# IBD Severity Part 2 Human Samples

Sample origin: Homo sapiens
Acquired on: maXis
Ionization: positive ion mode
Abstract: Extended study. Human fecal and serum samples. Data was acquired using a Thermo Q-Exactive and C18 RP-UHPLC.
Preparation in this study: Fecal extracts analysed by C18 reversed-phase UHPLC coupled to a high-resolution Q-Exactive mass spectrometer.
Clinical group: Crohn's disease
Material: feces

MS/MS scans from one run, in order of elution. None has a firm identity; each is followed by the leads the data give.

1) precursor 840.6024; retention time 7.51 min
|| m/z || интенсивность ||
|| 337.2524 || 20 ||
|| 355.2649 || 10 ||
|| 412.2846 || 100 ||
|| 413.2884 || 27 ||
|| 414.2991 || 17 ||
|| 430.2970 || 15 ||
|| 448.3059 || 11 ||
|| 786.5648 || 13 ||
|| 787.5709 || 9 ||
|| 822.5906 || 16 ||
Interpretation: Ion C50H82NO9+, likely [M+H]+ of C50H81NO9; structure open. Class: Steroids and steroid derivatives.
Structure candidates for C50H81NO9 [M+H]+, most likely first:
CC(CCC(=O)OC1CCC2(C)C(C1)CC(O)C1C2CC(O)C2(C)C(C(C)CCC(=O)NCC(=O)O)CCC12)C1CCC2C3C(O)CC4CC(O)CCC4(C)C3CCC12C (in silico) 0.08
CC(CCC(=O)O)C1CCC2C3C(O)CC4CC(OC(=O)CNC(=O)CCC(C)C5CCC6C7C(O)CC8CC(O)CCC8(C)C7CC(O)C56C)CCC4(C)C3CCC12C (in silico) 0.04
CC(CCC(=O)NCC(=O)O)C1CCC2C3C(O)CC4CC(OC(=O)CCC(C)C5CCC6C7C(O)CC8CC(O)CCC8(C)C7CC(O)C56C)CCC4(C)C3CCC12C (in silico) 0.04
none of these 0.84
Assigned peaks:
822.5906 = C50H80NO8+
787.5709 = C47H79O9+
786.5648 = C50H76NO6+
448.3059 = C26H42NO5+
414.2991 = C26H40NO3+
412.2846 = C26H38NO3+
337.2524 = C24H33O+

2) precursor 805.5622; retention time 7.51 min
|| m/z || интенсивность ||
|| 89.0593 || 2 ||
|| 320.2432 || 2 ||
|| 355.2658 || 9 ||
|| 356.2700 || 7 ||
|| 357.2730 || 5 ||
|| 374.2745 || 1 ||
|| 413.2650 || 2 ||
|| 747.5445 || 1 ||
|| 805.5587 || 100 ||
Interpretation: Tentative composition C48H78NaO8+. This ion alone may not settle the call.

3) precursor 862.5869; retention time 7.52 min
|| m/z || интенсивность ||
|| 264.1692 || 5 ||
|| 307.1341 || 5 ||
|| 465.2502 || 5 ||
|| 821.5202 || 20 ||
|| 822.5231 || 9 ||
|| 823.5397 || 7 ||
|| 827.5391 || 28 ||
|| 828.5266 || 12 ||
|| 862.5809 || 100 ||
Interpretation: Tentative composition C50H81NNaO9+. This ion alone may not settle the call.

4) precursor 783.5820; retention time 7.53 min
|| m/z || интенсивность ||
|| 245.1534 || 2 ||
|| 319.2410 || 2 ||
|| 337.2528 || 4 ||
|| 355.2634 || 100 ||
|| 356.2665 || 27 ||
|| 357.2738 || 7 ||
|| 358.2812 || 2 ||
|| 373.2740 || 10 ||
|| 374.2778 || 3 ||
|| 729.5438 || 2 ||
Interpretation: Tentatively CC(CCC(=O)O)C1CCC2C3C(O)CC4CC(OC(=O)CCC(C)C5CCC6C7C(O)CC8CC(O)CCC8(C)C7CC(O)C56C)CCC4(C)C3CCC12C or a related isomer (C48H78O8, [M+H]+).
Structure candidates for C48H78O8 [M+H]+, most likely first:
CC(CCC(=O)O)C1CCC2C3C(O)CC4CC(OC(=O)CCC(C)C5CCC6C7C(O)CC8CC(O)CCC8(C)C7CC(O)C56C)CCC4(C)C3CCC12C 0.25
CC(CCC(=O)OC1CCC2(C)C(C1)CC(O)C1C2CC(O)C2(C)C(C(C)CCC(=O)O)CCC12)C1CCC2C3CCC4CC(O)CCC4(C)C3CC(O)C12C 0.12
CC(CCC(=O)OC1CCC2(C)C(C1)CC(O)C1C2CC(O)C2(C)C(C(C)CCC(=O)O)CCC12)C1CCC2C3C(O)CC4CC(O)CCC4(C)C3CCC12C 0.07
none of these 0.56
Assigned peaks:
373.2740 = C24H37O3+
355.2634 = C24H35O2+

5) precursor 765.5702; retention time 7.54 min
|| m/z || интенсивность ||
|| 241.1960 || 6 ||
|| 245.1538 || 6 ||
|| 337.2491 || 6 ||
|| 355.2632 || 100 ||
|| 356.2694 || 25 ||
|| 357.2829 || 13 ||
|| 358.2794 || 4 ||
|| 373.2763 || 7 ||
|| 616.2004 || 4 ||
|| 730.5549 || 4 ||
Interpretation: Ion C48H77O7+, likely [M+H]+ of C48H76O7; structure open. Class: Steroids and steroid derivatives.
Structure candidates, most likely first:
CC(CCC(=O)OC1CCC2(C)C(C1)CC(O)C1C2CCC2(C)C(C(C)CCC(=O)O)CCC12)C1CCC2C3C(=O)CC4CC(O)CCC4(C)C3CCC12C as [M+H]+ 0.18
CC(CCC(=O)O)C1CCC2C3C(O)CC4CC(OC(=O)CCC(C)C5CCC6C7C(O)CC8CC(O)CCC8(C)C7CC(O)C56C)CCC4(C)C3CCC12C as [M+H-H2O]+ 0.07
CC(CCC(=O)OC1CCC2(C)C(C1)CC(O)C1C2CC(O)C2(C)C(C(C)CCC(=O)O)CCC12)C1CCC2C3C(O)CC4CC(O)CCC4(C)C3CCC12C as [M+H-H2O]+ 0.04
none of these 0.71
Assigned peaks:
355.2632 = C24H35O2+
245.1538 = C16H21O2+

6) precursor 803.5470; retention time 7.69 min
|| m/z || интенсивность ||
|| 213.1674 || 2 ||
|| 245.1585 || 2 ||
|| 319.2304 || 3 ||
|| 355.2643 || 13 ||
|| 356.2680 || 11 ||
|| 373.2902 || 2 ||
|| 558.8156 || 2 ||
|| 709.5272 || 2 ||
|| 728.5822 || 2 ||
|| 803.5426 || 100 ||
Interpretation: Tentative composition C48H76NaO8+.
Assigned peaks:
803.5426 = C48H76NaO8+ (precursor)
373.2902 = C28H37+
356.2680 = C22H37NaO2+•
355.2643 = C24H35O2+

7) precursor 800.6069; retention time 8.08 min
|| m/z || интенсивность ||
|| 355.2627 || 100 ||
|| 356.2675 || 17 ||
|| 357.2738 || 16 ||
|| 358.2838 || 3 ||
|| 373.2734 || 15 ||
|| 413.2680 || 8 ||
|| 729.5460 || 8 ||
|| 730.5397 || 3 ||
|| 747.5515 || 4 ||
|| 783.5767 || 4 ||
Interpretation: Tentatively CC(CCC(=O)OC1CCC2(C)C(C1)CC(O)C1C2CC(O)C2(C)C(C(C)CCC(=O)O)CCC12)C1CCC2C3C(O)CC4CC(O)CCC4(C)C3CCC12C or a related isomer (C48H78O8, [M+NH4]+). Class: Steroids and steroid derivatives.
Structure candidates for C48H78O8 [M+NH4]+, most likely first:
CC(CCC(=O)O)C1CCC2C3C(O)CC4CC(OC(=O)CCC(C)C5CCC6C7C(O)CC8CC(O)CCC8(C)C7CC(O)C56C)CCC4(C)C3CCC12C 0.30
CC(CCC(=O)OC1CCC2(C)C(C1)CC(O)C1C2CC(O)C2(C)C(C(C)CCC(=O)O)CCC12)C1CCC2C3C(O)CC4CC(O)CCC4(C)C3CCC12C 0.27
CC(CCC(=O)OC1CCC2(C)C(C1)CC(O)C1C2CC(O)C2(C)C(C(C)CCC(=O)O)CCC12)C1CCC2C3CCC4CC(O)CCC4(C)C3CC(O)C12C 0.14
none of these 0.29
Assigned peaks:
783.5767 = C48H79O8+
729.5460 = C48H73O5+
413.2680 = C26H37O4+
373.2734 = C24H37O3+
355.2627 = C24H35O2+

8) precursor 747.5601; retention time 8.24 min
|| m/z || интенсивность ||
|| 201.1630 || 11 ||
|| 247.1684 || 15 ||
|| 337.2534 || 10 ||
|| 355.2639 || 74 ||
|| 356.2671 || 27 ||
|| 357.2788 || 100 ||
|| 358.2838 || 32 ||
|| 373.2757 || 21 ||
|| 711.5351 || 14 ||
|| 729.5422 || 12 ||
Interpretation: Tentative composition C48H75O6+. This ion alone may not settle the call.
Assigned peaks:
729.5422 = C48H73O5+
711.5351 = C48H71O4+
357.2788 = C24H37O2+
355.2639 = C24H35O2+
337.2534 = C24H33O+
247.1684 = C16H23O2+
201.1630 = C15H21+
